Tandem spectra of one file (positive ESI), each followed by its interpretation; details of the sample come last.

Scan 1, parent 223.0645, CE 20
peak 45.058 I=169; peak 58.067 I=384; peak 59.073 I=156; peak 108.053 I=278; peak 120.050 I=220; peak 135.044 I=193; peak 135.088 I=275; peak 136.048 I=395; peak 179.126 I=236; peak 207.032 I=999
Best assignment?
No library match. No formula scored well. By mass alone: 58.067 C3H8N+. The spectrum may be mixed. Elutes at 99 s.

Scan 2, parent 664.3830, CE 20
peak 59.060 I=92; peak 86.096 I=129 (C5H12N+); peak 96.925 I=111; peak 184.072 I=999 (C5H15NO4P+); peak 201.130 I=90; peak 303.065 I=171; peak 413.978 I=122; peak 496.262 I=61 (C22H43NO9P+); peak 622.268 I=110; peak 664.385 I=381 (C32H59NO11P+ precursor)
Identity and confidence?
Likely the lipid PC 24:3;O3 (C32H58NO11P, [M+H]+). Estimated probability 0.83. Elutes at 100 s.

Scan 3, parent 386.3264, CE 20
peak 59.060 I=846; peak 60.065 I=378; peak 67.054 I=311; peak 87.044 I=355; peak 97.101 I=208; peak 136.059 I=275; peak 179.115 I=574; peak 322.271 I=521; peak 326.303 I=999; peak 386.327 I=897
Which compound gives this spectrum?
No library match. No formula scored well. Precursor loses C2H4O2 to 326.303. By mass alone: 97.101 C7H13+, 87.044 C4H7O2+, 59.060 C2H7N2+. Elutes at 102 s.

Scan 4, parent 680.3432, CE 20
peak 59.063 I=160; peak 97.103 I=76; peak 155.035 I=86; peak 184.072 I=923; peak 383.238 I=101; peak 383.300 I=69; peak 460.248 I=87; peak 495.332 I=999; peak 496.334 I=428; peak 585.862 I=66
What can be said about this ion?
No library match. Candidate ion formulas, none certain: C38H50NO10+ (77% of fragment height). The spectrum may be mixed. Elutes at 103 s.

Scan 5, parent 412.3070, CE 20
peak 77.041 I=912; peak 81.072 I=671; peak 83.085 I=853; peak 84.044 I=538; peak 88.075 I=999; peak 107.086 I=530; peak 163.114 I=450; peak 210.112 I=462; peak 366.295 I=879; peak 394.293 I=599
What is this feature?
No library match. No formula scored well. Precursor loses H2O to 394.293. By mass alone: 88.075 C4H10NO+, 83.085 C6H11+. Elutes at 107 s.

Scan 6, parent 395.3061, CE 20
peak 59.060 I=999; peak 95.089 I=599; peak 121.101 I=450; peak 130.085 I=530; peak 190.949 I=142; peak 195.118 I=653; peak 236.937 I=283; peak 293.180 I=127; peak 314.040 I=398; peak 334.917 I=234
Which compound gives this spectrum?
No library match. No formula scored well. By mass alone: 59.060 C2H7N2+. The spectrum may be mixed. Elutes at 111 s.

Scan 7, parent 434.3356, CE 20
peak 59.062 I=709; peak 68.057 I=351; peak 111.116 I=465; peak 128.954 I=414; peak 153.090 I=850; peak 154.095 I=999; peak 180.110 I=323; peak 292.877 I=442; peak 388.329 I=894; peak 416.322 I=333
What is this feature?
Best ion formula, uncertain: C27H45O4+. The selected precursor is its M+1 isotope peak. Elutes at 112 s.

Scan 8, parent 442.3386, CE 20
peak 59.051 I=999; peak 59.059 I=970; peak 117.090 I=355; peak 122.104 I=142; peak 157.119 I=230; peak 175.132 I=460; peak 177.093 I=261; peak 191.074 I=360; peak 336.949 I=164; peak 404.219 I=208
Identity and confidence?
Likely PPG (7), CC(O)COC(C)COC(C)COC(C)COC(C)COC(C)COC(C)CO (C21H44O8, [M+NH4]+). Elutes at 114 s.

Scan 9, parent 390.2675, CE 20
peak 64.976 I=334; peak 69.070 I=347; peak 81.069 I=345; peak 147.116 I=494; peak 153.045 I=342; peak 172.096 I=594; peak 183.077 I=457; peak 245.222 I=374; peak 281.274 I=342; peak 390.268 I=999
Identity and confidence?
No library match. No formula scored well. By mass alone: 69.070 C5H9+. Elutes at 129 s.

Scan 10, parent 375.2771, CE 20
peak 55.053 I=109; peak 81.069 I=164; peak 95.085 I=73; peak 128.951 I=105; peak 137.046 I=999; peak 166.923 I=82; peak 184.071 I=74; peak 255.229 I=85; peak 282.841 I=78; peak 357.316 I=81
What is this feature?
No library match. No formula scored well. By mass alone: 55.053 C4H7+. Elutes at 130 s.

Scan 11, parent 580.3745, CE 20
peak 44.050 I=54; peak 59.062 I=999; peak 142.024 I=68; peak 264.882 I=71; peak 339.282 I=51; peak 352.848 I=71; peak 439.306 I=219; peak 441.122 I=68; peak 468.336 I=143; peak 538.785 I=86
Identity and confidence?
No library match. No formula scored well. By mass alone: 59.062 C2H7N2+, 44.050 C2H6N+. Elutes at 135 s.

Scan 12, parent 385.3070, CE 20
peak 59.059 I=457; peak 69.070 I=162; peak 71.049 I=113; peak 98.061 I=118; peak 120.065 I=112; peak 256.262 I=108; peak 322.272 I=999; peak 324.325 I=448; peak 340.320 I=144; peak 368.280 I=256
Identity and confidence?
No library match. No formula scored well. Precursor loses NH3 to 368.280, C5H7NO3 to 256.262. By mass alone: 120.065 C4H10NO3+, 69.070 C5H9+, 59.059 C2H7N2+. Elutes at 137 s.

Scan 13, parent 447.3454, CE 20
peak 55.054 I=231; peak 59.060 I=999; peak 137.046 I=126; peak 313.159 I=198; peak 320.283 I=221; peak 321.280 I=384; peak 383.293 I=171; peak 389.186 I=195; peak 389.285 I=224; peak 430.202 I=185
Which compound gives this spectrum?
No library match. No formula scored well. By mass alone: 59.060 C2H7N2+, 55.054 C4H7+. Elutes at 140 s.

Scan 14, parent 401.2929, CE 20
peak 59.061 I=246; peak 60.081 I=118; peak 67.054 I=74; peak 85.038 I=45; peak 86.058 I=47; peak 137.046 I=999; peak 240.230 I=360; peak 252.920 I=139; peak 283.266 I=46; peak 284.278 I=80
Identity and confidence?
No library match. No formula scored well. By mass alone: 60.081 C3H10N+, 59.061 C2H7N2+. Elutes at 142 s.

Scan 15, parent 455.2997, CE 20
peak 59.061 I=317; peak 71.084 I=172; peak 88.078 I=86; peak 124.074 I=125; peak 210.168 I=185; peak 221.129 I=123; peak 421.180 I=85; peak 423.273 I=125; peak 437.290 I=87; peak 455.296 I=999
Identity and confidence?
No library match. Candidate ion formulas, none certain: C24H40N4NaO3+ (69% of fragment height). Precursor loses H2O to 437.290, CH4O to 423.273. By mass alone: 71.084 C5H11+, 59.061 C2H7N2+. Elutes at 143 s.

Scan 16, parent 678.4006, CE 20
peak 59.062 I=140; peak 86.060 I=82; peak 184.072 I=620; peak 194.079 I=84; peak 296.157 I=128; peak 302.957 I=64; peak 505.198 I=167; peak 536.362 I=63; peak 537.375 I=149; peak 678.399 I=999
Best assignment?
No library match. No formula scored well. By mass alone: 86.060 C4H8NO+, 59.062 C2H7N2+. Elutes at 144 s.

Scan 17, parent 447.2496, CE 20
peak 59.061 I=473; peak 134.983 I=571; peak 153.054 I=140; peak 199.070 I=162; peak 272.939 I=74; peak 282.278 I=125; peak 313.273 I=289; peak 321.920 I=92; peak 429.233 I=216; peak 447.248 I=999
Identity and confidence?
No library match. No formula scored well. By mass alone: 59.061 C2H7N2+. Elutes at 144 s.

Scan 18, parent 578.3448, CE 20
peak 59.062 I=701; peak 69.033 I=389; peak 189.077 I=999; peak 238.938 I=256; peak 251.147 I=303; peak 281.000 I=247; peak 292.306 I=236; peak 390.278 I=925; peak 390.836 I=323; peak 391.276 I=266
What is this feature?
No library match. No formula scored well. By mass alone: 59.062 C2H7N2+. Elutes at 147 s.

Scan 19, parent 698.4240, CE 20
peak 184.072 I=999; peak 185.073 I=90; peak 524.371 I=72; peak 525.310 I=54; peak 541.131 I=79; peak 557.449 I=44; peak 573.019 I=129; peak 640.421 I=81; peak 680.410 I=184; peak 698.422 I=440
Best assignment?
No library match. Candidate ion formulas, none certain: C40H61NO7P+ (70% of fragment height). Precursor loses H2O to 680.410. Elutes at 147 s.

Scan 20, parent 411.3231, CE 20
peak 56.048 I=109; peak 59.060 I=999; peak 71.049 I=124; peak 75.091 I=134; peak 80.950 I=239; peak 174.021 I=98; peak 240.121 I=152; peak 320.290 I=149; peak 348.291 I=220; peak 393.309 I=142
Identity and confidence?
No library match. Candidate ion formulas, none certain: C23H43N2O4+ (77% of fragment height). The first would be C23H42N2O4 as [M+H]+. Under C23H43N2O4+: peaks explained: 393.309 C23H41N2O3+, 348.291 C22H38NO2+, 240.121 C12H18NO4+, 75.091 C3H11N2+, 71.049 C4H7O+, 59.060 C2H7N2+, 56.048 C3H6N+. Precursor loses H2O to 393.309. Elutes at 148 s.

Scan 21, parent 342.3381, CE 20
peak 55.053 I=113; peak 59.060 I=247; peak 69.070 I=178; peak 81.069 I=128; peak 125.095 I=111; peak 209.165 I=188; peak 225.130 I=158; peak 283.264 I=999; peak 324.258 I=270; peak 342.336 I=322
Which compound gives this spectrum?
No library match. Candidate ion formulas, none certain: C21H44NO2+ (59% of fragment height). The first would be C21H43NO2 as [M+H]+. Under C21H44NO2+: fragments: 283.264 C18H35O2+, 125.095 C8H13O+, 81.069 C6H9+, 69.070 C5H9+, 55.053 C4H7+. Precursor loses C3H9N to 283.264. Elutes at 154 s.

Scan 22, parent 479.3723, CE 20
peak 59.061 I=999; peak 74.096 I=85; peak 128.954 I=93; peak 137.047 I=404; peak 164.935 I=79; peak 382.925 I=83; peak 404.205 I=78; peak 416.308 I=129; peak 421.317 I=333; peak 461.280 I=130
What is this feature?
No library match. No formula scored well. By mass alone: 74.096 C4H12N+, 59.061 C2H7N2+. Elutes at 156 s.

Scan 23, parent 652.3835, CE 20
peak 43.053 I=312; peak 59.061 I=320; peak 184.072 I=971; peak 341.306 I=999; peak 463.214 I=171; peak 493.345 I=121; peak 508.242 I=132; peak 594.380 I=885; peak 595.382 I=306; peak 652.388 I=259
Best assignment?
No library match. No formula scored well. By mass alone: 59.061 C2H7N2+, 43.053 C3H7+. Elutes at 156 s.

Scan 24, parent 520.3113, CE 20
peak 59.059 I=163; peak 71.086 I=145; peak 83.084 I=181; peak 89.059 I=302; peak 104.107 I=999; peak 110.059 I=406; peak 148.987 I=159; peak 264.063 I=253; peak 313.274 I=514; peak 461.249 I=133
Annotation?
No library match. No formula scored well. By mass alone: 104.107 C5H14NO+, 89.059 C4H9O2+, 83.084 C6H11+, 71.086 C5H11+, 59.059 C2H7N2+. Possible markers: 104.107 (choline), 89.059 (polyethylene glycol unit). Elutes at 159 s.

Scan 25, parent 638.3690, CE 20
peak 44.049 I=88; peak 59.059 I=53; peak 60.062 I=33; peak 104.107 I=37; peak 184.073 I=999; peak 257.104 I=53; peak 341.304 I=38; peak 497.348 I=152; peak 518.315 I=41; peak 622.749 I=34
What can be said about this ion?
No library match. No formula scored well. Precursor loses C2H8NO4P to 497.348. By mass alone: 59.059 C2H7N2+, 44.049 C2H6N+. Elutes at 159 s.

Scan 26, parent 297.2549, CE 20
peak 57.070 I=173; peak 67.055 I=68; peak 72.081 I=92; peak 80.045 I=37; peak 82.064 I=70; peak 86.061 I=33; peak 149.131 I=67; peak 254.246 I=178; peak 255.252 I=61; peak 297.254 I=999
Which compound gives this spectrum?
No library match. Candidate ion formulas, none certain: C17H33N2O2+ (83% of fragment height). The first would be C17H32N2O2 as [M+H]+. Under C17H33N2O2+: assigned ions: 254.246 C16H32NO+, 149.131 C11H17+, 86.061 C4H8NO+, 82.064 C5H8N+, 72.081 C4H10N+, 67.055 C5H7+, 57.070 C4H9+. Elutes at 161 s.

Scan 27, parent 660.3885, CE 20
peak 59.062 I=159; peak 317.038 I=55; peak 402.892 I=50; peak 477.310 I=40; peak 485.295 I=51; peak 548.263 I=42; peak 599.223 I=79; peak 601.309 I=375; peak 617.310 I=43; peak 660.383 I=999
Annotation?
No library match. No formula scored well. Precursor loses C3H9N to 601.309. By mass alone: 59.062 C2H7N2+. Elutes at 161 s.

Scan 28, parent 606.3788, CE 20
peak 59.059 I=150; peak 86.096 I=65 (C5H12N+); peak 164.930 I=100; peak 184.073 I=999 (C5H15NO4P+); peak 219.135 I=179 (C14H19O2+); peak 428.309 I=73; peak 463.215 I=134; peak 509.418 I=92; peak 524.274 I=377; peak 606.375 I=604 (C30H57NO9P+ precursor)
Identity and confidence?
Best ion formula, uncertain: C30H57NO9P+. This ion alone may not settle the call. Estimated probability 0.58. Elutes at 162 s.

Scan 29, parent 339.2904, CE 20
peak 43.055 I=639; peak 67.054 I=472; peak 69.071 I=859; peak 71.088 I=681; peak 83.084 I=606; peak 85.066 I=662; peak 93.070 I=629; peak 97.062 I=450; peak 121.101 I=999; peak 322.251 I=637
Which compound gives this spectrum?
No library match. No formula scored well. By mass alone: 83.084 C6H11+, 69.071 C5H9+, 43.055 C3H7+. Elutes at 163 s.

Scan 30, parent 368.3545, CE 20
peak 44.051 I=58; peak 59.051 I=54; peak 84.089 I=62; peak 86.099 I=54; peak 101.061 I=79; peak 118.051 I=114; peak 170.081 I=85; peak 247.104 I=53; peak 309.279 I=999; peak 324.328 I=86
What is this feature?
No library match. Candidate ion formulas, none certain: C23H46NO2+ (54% of fragment height). The first would be C23H45NO2 as [M+H]+. Under C23H46NO2+: peaks explained: 324.328 C21H42NO+, 309.279 C20H37O2+, 101.061 C5H9O2+, 59.051 C3H7O+, 44.051 C2H6N+. Precursor loses C3H9N to 309.279. Elutes at 164 s.

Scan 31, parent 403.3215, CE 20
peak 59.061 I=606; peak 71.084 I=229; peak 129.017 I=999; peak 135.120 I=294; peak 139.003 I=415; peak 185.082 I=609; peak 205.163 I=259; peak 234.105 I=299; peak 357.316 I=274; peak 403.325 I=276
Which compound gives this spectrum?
Best ion formula, uncertain: C26H43O3+. The call may need more than this one scan. Some main peaks are unassigned, so the spectrum may be mixed. The spectrum may be mixed. Elutes at 164 s.

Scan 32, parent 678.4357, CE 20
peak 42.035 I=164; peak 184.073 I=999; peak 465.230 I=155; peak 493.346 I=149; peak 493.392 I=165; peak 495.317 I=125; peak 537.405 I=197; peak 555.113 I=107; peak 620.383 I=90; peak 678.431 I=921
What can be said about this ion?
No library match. No formula scored well. By mass alone: 42.035 C2H4N+. Elutes at 165 s.

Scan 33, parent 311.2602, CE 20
peak 55.019 I=340 (C3H3O+); peak 67.054 I=999 (C5H7+); peak 69.070 I=596 (C5H9+); peak 71.087 I=449 (C5H11+); peak 81.069 I=539 (C6H9+); peak 91.055 I=278 (C7H7+); peak 95.086 I=607 (C7H11+); peak 156.136 I=557; peak 183.134 I=300; peak 186.912 I=382
Identity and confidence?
Best ion formula, uncertain: C19H35O3+. Estimated probability 0.68. Elutes at 168 s.

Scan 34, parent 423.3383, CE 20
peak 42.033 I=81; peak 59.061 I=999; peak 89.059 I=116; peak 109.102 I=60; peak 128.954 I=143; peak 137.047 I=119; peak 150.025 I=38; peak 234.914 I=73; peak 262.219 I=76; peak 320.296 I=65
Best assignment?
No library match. No formula scored well. By mass alone: 109.102 C8H13+, 89.059 C4H9O2+, 59.061 C2H7N2+, 42.033 C2H4N+. Elutes at 168 s.

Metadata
Study organism: Mesocricetus auratus
Mass spectrometer: Agilent 6545 QTOF
Run details: chromatography: Reversed phase; Agilent InfinityLab Poroshell 120 EC-C18 (100 x 3mm,2.7um); material: Brain
Study: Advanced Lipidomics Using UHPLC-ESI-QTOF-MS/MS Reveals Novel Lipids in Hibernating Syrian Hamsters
